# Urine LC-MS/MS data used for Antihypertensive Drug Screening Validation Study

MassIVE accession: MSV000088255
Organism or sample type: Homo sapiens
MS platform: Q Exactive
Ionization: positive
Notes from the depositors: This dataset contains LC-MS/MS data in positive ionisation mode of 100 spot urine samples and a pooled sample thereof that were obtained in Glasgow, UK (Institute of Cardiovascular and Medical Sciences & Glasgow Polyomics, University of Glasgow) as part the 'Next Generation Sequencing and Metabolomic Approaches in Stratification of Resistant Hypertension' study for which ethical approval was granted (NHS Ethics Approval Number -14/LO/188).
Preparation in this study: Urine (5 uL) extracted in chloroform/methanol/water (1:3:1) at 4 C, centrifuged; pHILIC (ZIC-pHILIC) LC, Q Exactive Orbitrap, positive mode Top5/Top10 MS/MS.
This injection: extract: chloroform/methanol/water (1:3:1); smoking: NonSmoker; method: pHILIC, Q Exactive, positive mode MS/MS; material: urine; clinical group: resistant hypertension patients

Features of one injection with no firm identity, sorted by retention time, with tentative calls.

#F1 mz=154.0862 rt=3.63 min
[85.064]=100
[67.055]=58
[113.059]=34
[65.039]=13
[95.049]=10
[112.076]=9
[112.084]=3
Fragments with one fitting formula: 112.076 C6H10NO+, 95.049 C6H7O+, 85.064 C5H9O+, 67.055 C5H7+, 65.039 C5H5+. No formula scored well. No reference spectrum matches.

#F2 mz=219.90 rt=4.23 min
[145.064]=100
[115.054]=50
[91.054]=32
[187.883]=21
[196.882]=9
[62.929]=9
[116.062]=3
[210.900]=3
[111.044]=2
No formula scored well. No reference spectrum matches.

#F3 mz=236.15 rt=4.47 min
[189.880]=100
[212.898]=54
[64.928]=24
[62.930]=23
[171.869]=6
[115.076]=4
Reads as inorganic or metal-containing ion.

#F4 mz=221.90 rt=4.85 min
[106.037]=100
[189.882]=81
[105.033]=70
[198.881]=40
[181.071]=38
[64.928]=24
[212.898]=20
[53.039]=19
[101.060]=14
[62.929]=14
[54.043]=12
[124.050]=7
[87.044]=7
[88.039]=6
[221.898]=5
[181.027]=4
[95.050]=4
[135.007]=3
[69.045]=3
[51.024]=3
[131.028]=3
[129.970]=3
No formula scored well. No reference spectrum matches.

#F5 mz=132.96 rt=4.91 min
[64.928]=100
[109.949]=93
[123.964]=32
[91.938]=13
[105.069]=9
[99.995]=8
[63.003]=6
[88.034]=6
Reads as inorganic or metal-containing ion.

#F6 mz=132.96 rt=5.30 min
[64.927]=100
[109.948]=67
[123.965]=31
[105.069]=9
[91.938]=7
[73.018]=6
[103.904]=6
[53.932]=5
Reads as inorganic or metal-containing ion.

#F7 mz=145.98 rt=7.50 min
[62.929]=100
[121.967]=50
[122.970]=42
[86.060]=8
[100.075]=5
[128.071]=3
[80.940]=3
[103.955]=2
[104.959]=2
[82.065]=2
Reads as inorganic or metal-containing ion.

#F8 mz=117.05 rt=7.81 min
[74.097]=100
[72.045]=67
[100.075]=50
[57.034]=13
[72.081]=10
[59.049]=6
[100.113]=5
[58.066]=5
No formula scored well. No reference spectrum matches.

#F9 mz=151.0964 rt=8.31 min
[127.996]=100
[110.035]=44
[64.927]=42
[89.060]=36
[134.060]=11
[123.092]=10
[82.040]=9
Fragments with one fitting formula: 89.060 C4H9O2+, 82.040 C3H4N3+. Often a marker: 89.060 (polyethylene glycol unit); isomers are possible. No formula scored well. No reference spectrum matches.

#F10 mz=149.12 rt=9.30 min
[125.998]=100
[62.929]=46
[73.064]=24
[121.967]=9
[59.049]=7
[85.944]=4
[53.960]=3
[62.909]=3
No formula scored well. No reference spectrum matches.

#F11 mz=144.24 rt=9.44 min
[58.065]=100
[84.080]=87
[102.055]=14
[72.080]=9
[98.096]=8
No formula scored well. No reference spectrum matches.

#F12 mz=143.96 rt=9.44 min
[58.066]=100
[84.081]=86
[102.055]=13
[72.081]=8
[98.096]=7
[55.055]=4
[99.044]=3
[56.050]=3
No formula scored well. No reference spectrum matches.

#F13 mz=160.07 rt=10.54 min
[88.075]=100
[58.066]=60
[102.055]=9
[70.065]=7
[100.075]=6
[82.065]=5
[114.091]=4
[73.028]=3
Fragments with one fitting formula: 102.055 C4H8NO2+, 88.075 C4H10NO+. No formula scored well. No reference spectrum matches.

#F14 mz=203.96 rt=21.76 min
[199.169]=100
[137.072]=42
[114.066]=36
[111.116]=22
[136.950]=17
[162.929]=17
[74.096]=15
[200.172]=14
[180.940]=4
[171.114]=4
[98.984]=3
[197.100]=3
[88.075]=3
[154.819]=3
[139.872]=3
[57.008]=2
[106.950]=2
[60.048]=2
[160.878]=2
No formula scored well. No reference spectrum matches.

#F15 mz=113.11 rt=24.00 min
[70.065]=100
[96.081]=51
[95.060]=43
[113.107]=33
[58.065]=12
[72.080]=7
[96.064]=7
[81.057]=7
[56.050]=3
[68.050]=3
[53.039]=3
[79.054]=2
No formula scored well. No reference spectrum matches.
